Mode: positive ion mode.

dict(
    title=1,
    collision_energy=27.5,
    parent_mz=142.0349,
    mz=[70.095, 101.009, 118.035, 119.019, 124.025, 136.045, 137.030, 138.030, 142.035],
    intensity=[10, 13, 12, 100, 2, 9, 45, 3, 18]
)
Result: Reads as magnesium adduct ion (MgC4H8NO3+). Estimated probability 0.95.

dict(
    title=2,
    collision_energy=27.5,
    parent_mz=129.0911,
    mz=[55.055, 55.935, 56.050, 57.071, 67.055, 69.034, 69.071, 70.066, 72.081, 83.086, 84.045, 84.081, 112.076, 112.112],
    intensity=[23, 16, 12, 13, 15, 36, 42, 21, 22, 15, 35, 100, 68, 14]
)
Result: Mass differences fit CH2O2 to 83.086, C2H4O2 to 69.071. By mass alone: 84.081 C5H10N+, 84.045 C4H6NO+. Possible markers: 84.081 (lysine or pipecolate immonium), 84.045 (glutamate or glutamine fragment).

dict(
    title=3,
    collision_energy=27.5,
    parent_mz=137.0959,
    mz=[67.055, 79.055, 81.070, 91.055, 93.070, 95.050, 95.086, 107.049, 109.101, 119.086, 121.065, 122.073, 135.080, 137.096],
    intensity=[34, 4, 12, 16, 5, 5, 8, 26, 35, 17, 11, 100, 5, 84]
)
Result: Ion C9H13O+, likely [M+H]+ of C9H12O; structure open. Estimated probability 0.88.
Ranked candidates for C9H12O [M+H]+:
- 0.22 2,4,4-trimethylcyclohexa-2,5-dien-1-one, CC1=CC(C)(C)C=CC1=O
- 0.15 2,3,6-Trimethylphenol, Cc1ccc(C)c(O)c1C
- 0.09 2,3,5-trimethylphenol, Cc1cc(C)c(C)c(O)c1
- 0.06 2,3,4-trimethylcyclohexa-2,5-dien-1-one, CC1=C(C)C(C)C=CC1=O
- 0.06 3,4,5-trimethylphenol, Cc1cc(O)cc(C)c1C
- 0.42 something else
Peaks:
- m/z 67.055 C5H7+ (loss of C4H6O)
- m/z 79.055 C6H7+ (loss of C3H6O)
- m/z 81.070 C6H9+ (loss of C3H4O)
- m/z 91.055 C7H7+ (loss of C2H6O)
- m/z 93.070 C7H9+ (loss of C2H4O)
- m/z 95.050 C6H7O+ (loss of C3H6)
- m/z 95.086 C7H11+ (loss of C2H2O)
- m/z 107.049 C7H7O+ (loss of C2H6)
- m/z 109.101 C8H13+ (loss of CO)
- m/z 119.086 C9H11+ (loss of H2O)
- m/z 121.065 C8H9O+ (loss of CH4)
- m/z 122.073 C8H10O+•
- m/z 137.096 precursor

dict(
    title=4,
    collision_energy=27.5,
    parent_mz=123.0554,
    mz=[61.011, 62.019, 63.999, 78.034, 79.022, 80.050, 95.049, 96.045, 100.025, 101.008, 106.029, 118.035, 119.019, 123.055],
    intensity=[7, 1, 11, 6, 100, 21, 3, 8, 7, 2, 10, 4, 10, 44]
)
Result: Composition C6H7N2O+; not identified further. Some main peaks are unassigned, so the spectrum may be mixed.

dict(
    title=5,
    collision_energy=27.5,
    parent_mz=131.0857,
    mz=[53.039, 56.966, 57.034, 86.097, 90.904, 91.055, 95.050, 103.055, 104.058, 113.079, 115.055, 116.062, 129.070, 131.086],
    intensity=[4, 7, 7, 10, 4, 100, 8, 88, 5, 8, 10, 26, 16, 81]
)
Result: Best ion formula, uncertain: C10H11+. This spectrum alone may not be enough to confirm it. Estimated probability 0.64.
Peaks:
- m/z 53.039 C4H5+ (loss of C6H6)
- m/z 91.055 C7H7+ (loss of C3H4)
- m/z 103.055 C8H7+ (loss of C2H4)
- m/z 115.055 C9H7+ (loss of CH4)
- m/z 116.062 C9H8+•
- m/z 131.086 precursor

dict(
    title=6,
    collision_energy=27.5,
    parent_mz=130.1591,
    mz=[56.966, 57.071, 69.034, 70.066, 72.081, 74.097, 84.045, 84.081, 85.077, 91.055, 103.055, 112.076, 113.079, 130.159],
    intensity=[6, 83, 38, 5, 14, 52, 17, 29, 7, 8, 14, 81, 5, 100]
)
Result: Composition C8H20N+; not identified further.

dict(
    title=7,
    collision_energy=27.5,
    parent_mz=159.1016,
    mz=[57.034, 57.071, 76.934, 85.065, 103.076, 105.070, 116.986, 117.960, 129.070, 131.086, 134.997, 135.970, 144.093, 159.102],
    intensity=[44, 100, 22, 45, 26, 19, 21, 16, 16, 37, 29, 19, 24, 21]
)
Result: Best ion formula, uncertain: C8H15O3+. This spectrum alone may not be enough to confirm it.

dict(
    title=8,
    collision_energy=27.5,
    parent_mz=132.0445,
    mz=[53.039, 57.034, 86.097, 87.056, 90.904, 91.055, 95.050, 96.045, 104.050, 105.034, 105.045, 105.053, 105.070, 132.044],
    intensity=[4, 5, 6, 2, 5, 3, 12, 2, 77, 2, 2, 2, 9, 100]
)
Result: Best ion formula, uncertain: C8H6NO+. This spectrum alone may not be enough to confirm it. Estimated probability 0.75.
Peaks:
- m/z 104.050 C7H6N+ (loss of CO)
- m/z 132.044 precursor

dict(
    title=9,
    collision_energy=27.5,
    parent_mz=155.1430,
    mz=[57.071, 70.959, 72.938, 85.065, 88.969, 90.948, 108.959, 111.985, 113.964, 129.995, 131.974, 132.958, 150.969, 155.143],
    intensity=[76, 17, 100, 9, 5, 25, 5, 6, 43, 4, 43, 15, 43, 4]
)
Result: Ion C10H19O+, likely [M+H]+ of C10H18O; structure open. Some main peaks are unassigned, so the spectrum may be mixed.

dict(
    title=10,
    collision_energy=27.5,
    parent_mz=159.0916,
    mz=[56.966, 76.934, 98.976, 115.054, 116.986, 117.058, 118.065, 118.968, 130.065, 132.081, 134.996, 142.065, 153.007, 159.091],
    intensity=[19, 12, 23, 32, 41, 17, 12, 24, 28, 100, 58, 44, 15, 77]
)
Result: Best ion formula, uncertain: C10H11N2+. Estimated probability 0.68.
Ranked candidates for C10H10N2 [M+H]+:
- 0.08 1,2,3,4-tetrahydropyrrolo[2,3-b]indole, c1ccc2c3c([nH]c2c1)NCC3
- 0.05 2-(1H-indol-3-yl)ethanimine, N=CCc1c[nH]c2ccccc12
- 0.87 something else
Peaks:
- m/z 115.054 C9H7+ (loss of CH4N2)
- m/z 117.058 C8H7N+•
- m/z 118.065 C8H8N+ (loss of C2H3N)
- m/z 130.065 C9H8N+ (loss of CH3N)
- m/z 132.081 C9H10N+ (loss of HCN)
- m/z 142.065 C10H8N+ (loss of NH3)
- m/z 159.091 precursor

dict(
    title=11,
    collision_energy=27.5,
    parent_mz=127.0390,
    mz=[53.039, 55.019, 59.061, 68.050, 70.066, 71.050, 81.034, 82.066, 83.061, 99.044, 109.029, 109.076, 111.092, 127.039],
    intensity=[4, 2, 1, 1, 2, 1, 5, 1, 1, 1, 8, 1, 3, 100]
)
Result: Mass differences fit H2O to 109.029, CO to 99.044, CH2O2 to 81.034, C2H2O3 to 53.039. By mass alone: 109.029 C6H5O2+, 99.044 C5H7O2+.

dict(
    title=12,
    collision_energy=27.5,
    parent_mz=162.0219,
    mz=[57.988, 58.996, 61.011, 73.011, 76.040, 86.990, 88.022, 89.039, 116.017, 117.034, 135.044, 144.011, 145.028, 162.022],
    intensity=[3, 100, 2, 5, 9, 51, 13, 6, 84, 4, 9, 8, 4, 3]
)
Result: Ion C5H8NO3S+, likely [M+H]+ of C5H7NO3S; structure open. Class: Carboxylic acids and derivatives. Estimated probability 0.84.
Ranked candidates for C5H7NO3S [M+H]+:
- 0.14 2-(thiirane-2-carbonylamino)acetic acid, O=C(O)CNC(=O)C1CS1
- 0.05 2-(2-sulfanylidenepropanoylamino)acetic acid, CC(=S)C(=O)NCC(=O)O (in silico)
- 0.81 something else
Peaks:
- m/z 58.996 C2H3S+
- m/z 73.011 C3H5S+ (loss of C2H3NO3)
- m/z 76.040 C2H6NO2+ (loss of C3H2OS)
- m/z 86.990 C3H3OS+ (loss of C2H5NO2)
- m/z 88.022 C3H6NS+ (loss of C2H2O3)
- m/z 116.017 C4H6NOS+ (loss of CH2O2)
- m/z 144.011 C5H6NO2S+ (loss of H2O)
- m/z 162.022 precursor

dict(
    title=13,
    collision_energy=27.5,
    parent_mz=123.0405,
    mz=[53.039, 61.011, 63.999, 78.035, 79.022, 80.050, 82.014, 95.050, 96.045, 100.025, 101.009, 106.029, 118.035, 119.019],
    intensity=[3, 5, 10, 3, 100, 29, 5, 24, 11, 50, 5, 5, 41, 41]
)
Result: Unassigned.

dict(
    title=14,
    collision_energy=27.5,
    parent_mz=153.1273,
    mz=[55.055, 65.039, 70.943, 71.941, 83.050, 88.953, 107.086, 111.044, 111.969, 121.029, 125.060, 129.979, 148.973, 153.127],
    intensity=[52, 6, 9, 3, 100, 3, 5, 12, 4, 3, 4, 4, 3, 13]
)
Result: Best ion formula, uncertain: C10H17O+. This spectrum alone may not be enough to confirm it. Estimated probability 0.59.
Peaks:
- m/z 55.055 C4H7+ (loss of C6H10O)
- m/z 65.039 C5H5+ (loss of C5H12O)
- m/z 83.050 C5H7O+ (loss of C5H10)
- m/z 107.086 C8H11+ (loss of C2H6O)
- m/z 153.127 precursor

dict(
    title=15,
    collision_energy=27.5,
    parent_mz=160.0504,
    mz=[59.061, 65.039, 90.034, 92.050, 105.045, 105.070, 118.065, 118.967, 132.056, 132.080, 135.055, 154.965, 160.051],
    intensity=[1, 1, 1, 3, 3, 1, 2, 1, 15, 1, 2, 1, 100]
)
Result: Ion C8H6N3O+, likely [M+H]+ of C8H5N3O; structure open. Estimated probability 0.75.
Ranked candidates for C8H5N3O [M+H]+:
- 0.09 2-isocyanato-1H-benzimidazole, O=C=Nc1nc2ccccc2[nH]1
- 0.03 N=C1N=c2ccccc2=NC1=O (in silico)
- 0.88 something else
Peaks:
- m/z 65.039 C5H5+ (loss of C3HN3O)
- m/z 92.050 C6H6N+ (loss of C2N2O)
- m/z 105.045 C6H5N2+ (loss of C2HNO)
- m/z 132.056 C7H6N3+ (loss of CO)
- m/z 160.051 precursor

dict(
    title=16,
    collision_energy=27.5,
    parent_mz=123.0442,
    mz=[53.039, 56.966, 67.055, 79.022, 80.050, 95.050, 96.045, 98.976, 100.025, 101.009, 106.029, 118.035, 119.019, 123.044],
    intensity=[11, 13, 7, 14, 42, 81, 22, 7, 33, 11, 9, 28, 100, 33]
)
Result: Ion C7H7O2+, likely [M+H]+ of C7H6O2; structure open. Some main peaks are unassigned, so the spectrum may be mixed.

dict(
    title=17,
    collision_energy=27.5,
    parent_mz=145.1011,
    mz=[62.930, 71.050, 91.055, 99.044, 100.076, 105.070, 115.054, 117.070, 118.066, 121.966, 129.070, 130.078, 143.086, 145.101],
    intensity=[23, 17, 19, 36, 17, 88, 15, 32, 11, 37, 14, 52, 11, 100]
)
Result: Best ion formula, uncertain: C11H13+. This spectrum alone may not be enough to confirm it. Estimated probability 0.84.
Peaks:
- m/z 91.055 C7H7+ (loss of C4H6)
- m/z 105.070 C8H9+ (loss of C3H4)
- m/z 115.054 C9H7+ (loss of C2H6)
- m/z 117.070 C9H9+ (loss of C2H4)
- m/z 129.070 C10H9+ (loss of CH4)
- m/z 130.078 C10H10+•
- m/z 145.101 precursor

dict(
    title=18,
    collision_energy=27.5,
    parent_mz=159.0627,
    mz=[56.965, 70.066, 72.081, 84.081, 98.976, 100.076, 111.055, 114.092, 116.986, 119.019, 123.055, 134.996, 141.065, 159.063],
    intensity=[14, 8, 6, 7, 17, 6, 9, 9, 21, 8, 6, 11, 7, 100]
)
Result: By mass alone: 111.055 C5H7N2O+.

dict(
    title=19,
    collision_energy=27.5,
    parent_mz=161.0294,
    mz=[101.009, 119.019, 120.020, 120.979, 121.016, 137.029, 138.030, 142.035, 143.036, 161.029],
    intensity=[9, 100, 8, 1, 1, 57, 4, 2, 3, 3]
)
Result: Reads as magnesium adduct ion (MgC4H9O5+). Estimated probability 0.83.

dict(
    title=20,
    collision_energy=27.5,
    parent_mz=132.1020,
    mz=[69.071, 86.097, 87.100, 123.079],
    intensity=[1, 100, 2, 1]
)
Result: [M+H]+ of C6H13NO2; a weak lead is Leucine, CC(C)CC(N)C(=O)O or something close to it. Class: Carboxylic acids and derivatives. Estimated probability 0.56.
Ranked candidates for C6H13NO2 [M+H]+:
- 0.56 Leucine, CC(C)CC(N)C(=O)O
- 0.08 Isoleucine, CCC(C)C(N)C(=O)O
- 0.36 something else
Peaks:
- m/z 86.097 C5H12N+ (loss of CH2O2)

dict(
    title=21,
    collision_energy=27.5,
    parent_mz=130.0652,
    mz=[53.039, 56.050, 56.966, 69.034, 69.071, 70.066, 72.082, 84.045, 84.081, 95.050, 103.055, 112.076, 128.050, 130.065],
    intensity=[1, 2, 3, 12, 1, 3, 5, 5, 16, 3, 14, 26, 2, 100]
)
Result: Best ion formula, uncertain: C9H8N+. This spectrum alone may not be enough to confirm it.

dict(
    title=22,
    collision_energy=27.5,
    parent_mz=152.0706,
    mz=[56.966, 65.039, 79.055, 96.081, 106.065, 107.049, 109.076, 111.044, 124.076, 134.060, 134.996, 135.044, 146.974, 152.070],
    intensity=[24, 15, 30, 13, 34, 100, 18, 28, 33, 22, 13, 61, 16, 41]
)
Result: Ion C8H10NO2+, likely [M+H]+ of C8H9NO2; structure open. Estimated probability 0.77.
Ranked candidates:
- 0.09 Norepinephrine, NCC(O)c1ccc(O)c(O)c1 as [M+H-H2O]+
- 0.06 Phenylglycine, NC(C(=O)O)c1ccccc1 as [M+H]+
- 0.04 4,5,6,7-tetrahydroisoindole-1,3-dione, O=C1NC(=O)C2=C1CCCC2 as [M+H]+
- 0.81 something else
Peaks:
- m/z 65.039 C5H5+ (loss of C3H5NO2)
- m/z 79.055 C6H7+ (loss of C2H3NO2)
- m/z 96.081 C6H10N+ (loss of C2O2)
- m/z 106.065 C7H8N+ (loss of CH2O2)
- m/z 107.049 C7H7O+ (loss of CH3NO)
- m/z 111.044 C6H7O2+ (loss of C2H3N)
- m/z 124.076 C7H10NO+ (loss of CO)
- m/z 134.060 C8H8NO+ (loss of H2O)
- m/z 135.044 C8H7O2+ (loss of NH3)
- m/z 152.070 precursor

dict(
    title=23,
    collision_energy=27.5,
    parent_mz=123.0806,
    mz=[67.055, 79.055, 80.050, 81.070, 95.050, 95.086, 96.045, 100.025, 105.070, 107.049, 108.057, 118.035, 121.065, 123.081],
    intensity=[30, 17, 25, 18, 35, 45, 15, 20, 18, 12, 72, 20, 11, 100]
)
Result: Ion C8H11O+, likely [M+H]+ of C8H10O; structure open. Estimated probability 0.73.
Peaks:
- m/z 67.055 C5H7+ (loss of C3H4O)
- m/z 79.055 C6H7+ (loss of C2H4O)
- m/z 81.070 C6H9+ (loss of C2H2O)
- m/z 95.050 C6H7O+ (loss of C2H4)
- m/z 95.086 C7H11+ (loss of CO)
- m/z 105.070 C8H9+ (loss of H2O)
- m/z 107.049 C7H7O+ (loss of CH4)
- m/z 108.057 C7H8O+•
- m/z 123.081 precursor

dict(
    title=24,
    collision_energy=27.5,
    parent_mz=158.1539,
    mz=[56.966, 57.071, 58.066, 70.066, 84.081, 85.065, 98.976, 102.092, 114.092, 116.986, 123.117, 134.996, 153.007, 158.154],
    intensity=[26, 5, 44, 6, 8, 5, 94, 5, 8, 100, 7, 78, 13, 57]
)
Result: Composition C9H20NO+; not identified further. Some main peaks are unassigned, so the spectrum may be mixed.

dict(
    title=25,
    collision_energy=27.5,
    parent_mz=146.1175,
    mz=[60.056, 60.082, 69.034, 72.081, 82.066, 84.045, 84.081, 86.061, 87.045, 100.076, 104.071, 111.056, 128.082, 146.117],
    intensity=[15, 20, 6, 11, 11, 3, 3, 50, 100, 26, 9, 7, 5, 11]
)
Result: Best ion formula, uncertain: C7H16NO2+. This spectrum alone may not be enough to confirm it. Estimated probability 0.79.
Peaks:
- m/z 60.082 C3H10N+ (loss of C4H6O2)
- m/z 69.034 C4H5O+ (loss of C3H11NO)
- m/z 72.081 C4H10N+ (loss of C3H6O2)
- m/z 82.066 C5H8N+ (loss of C2H8O2)
- m/z 86.061 C4H8NO+ (loss of C3H8O)
- m/z 87.045 C4H7O2+ (loss of C3H9N)
- m/z 100.076 C5H10NO+ (loss of C2H6O)
- m/z 104.071 C4H10NO2+ (loss of C3H6)
- m/z 146.117 precursor

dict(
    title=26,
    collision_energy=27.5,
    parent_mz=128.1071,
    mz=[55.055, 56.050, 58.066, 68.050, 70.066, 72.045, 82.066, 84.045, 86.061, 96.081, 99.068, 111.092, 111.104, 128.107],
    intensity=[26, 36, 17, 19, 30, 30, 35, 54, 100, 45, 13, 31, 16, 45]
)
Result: Ion C7H14NO+, likely [M+H]+ of C7H13NO; structure open. Estimated probability 0.84.
Peaks:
- m/z 55.055 C4H7+ (loss of C3H7NO)
- m/z 56.050 C3H6N+ (loss of C4H8O)
- m/z 58.066 C3H8N+ (loss of C4H6O)
- m/z 68.050 C4H6N+ (loss of C3H8O)
- m/z 70.066 C4H8N+ (loss of C3H6O)
- m/z 72.045 C3H6NO+ (loss of C4H8)
- m/z 82.066 C5H8N+ (loss of C2H6O)
- m/z 84.045 C4H6NO+ (loss of C3H8)
- m/z 86.061 C4H8NO+ (loss of C3H6)
- m/z 96.081 C6H10N+ (loss of CH4O)
- m/z 128.107 precursor

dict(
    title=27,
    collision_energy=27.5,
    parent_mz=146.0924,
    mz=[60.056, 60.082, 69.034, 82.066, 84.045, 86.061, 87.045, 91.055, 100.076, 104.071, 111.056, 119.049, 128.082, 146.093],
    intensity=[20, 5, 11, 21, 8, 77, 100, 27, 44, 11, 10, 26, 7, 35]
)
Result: Tentatively 4-guanidinobutanoic acid, NC(N)=NCCCC(=O)O (C5H11N3O2, [M+H]+). Class: Carboxylic acids and derivatives. Estimated probability 0.55.
Ranked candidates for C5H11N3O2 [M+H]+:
- 0.55 4-guanidinobutanoic acid, NC(N)=NCCCC(=O)O
- 0.07 4-(hydrazinylmethylideneamino)butanoic acid, NN=CNCCCC(=O)O
- 0.38 something else
Peaks:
- m/z 60.082 C3H10N+ (loss of C2H2N2O2)
- m/z 69.034 C4H5O+ (loss of CH7N3O)
- m/z 84.045 C4H6NO+ (loss of CH6N2O)
- m/z 86.061 C4H8NO+ (loss of CH4N2O)
- m/z 87.045 C4H7O2+ (loss of CH5N3)
- m/z 104.071 C4H10NO2+ (loss of CH2N2)
- m/z 111.056 C5H7N2O+ (loss of H2O + NH3)
- m/z 128.082 C5H10N3O+ (loss of H2O)
- m/z 146.093 precursor

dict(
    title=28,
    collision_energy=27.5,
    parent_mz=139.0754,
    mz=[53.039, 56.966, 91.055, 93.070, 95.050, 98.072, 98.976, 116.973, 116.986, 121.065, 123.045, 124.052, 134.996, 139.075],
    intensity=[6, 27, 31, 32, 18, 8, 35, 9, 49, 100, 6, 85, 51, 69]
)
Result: Ion C8H11O2+, likely [M+H]+ of C8H10O2; structure open. Estimated probability 0.81.
Peaks:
- m/z 53.039 C4H5+ (loss of C4H6O2)
- m/z 91.055 C7H7+ (loss of CH4O2)
- m/z 93.070 C7H9+ (loss of CH2O2)
- m/z 95.050 C6H7O+ (loss of C2H4O)
- m/z 121.065 C8H9O+ (loss of H2O)
- m/z 123.045 C7H7O2+ (loss of CH4)
- m/z 124.052 C7H8O2+•
- m/z 139.075 precursor

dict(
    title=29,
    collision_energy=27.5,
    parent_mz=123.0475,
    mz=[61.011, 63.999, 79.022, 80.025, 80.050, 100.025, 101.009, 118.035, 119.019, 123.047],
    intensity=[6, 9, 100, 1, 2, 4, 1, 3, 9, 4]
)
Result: Ion C4H11O2S+, likely [M+H]+ of C4H10O2S; structure open. Estimated probability 0.75.
Peaks:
- m/z 61.011 C2H5S+ (loss of C2H6O2)
- m/z 79.022 C2H7OS+ (loss of C2H4O)
- m/z 123.047 precursor

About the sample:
Study organism: Vachellia farnesiana
Instrument: Q Exactive
Title: Reference metabolome of Vachellia farnesiana, several tissues, redundant spectra removed
